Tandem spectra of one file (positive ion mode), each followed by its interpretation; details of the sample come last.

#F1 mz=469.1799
	469.180|999 = C24H30NaO8+ precursor
	319.113|294 = C15H20NaO6+
	133.064|286 = C9H9O+
	169.046|19 = C6H10NaO4+
	451.170|16 = C24H28NaO7+
	301.103|15 = C15H18NaO5+
	226.179|10
	451.349|9
	297.131|9
	151.074|8
	452.178|7
	279.121|6
	177.087|6
	365.227|6
	129.054|6
Ion formula probably C24H30NaO8+. Observed at 546 s.

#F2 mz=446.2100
	235.095|999 = C13H15O4+
	119.085|245 = C9H11+
	133.064|146 = C9H9O+
	149.059|78 = C9H9O2+
	360.027|60
	134.067|56
	135.079|49 = C9H11O+
	229.085|45 = C14H13O3+
	120.087|41
	260.974|36
	404.941|31
	107.048|31
	147.063|30
	129.054|27
	213.092|27
	302.181|23
	332.975|20
Ion C24H32NO7+, likely [M+NH4]+ of C24H28O7; structure open. Observed at 543 s.

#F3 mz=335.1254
	241.084|999 = C15H13O3+
	213.089|536 = C14H13O2+
	265.175|422
	335.122|214 = C21H19O4+ precursor
	317.078|153
	223.073|144 = C15H11O2+
	121.027|108 = C7H5O2+
	119.048|92 = C8H7O+
	265.138|89
	107.048|81 = C7H7O+
	289.212|79
	137.059|67 = C8H9O2+
	151.071|65
	317.112|61
	237.143|60
	271.204|51
	317.208|49
	233.149|47
	241.047|45 = C14H9O4+
	183.097|40
	307.093|33
	149.022|29
	167.067|28
	135.043|27
	317.148|27
	245.150|24
	219.133|22
	225.088|21
Ion formula probably C21H19O4+. Observed at 553 s.

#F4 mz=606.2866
	571.249|999 = C31H39O10+
	517.240|120 = C28H37O9+
	209.048|65
	421.124|64
	265.196|21
Ion C31H44NO11+, likely [M+NH4]+ of C31H40O11; structure open. A better scan would help confirm this. Observed at 549 s.

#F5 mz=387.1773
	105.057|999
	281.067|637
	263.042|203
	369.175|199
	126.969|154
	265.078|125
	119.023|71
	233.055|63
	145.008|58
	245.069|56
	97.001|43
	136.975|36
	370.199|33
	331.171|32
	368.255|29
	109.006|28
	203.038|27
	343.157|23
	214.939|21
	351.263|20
Ion formula probably C22H27O6+. A better scan would help confirm this. Much of the strong signal is not assigned to this ion. Observed at 569 s.

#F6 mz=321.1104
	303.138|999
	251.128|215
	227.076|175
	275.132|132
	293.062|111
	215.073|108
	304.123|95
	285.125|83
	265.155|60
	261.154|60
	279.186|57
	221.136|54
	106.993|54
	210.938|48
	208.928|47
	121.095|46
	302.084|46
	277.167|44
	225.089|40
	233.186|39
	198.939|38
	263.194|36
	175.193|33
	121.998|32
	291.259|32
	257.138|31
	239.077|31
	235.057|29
Composition C20H17O4+; not identified further. A better scan would help confirm this. Much of the strong signal is not assigned to this ion. Observed at 562 s.

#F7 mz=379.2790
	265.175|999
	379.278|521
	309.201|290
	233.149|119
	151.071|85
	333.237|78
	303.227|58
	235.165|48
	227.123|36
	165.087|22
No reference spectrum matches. Candidate ion formulas, none certain: C21H40NaO4+, score 0.18. Observed at 556 s.

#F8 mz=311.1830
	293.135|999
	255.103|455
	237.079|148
Ion formula probably C17H27O5+. A better scan would help confirm this. Much of the strong signal is not assigned to this ion. Observed at 568 s.

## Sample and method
Species: Homo sapiens
Acquired on: LTQ Orbitrap Velos
Preparation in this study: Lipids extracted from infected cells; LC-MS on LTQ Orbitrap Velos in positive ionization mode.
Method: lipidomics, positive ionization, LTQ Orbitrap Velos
Time: 72 h post-infection
Dose: MOI 5
Strain: 2B4
Material: cells
Treatment: mock infection
Project: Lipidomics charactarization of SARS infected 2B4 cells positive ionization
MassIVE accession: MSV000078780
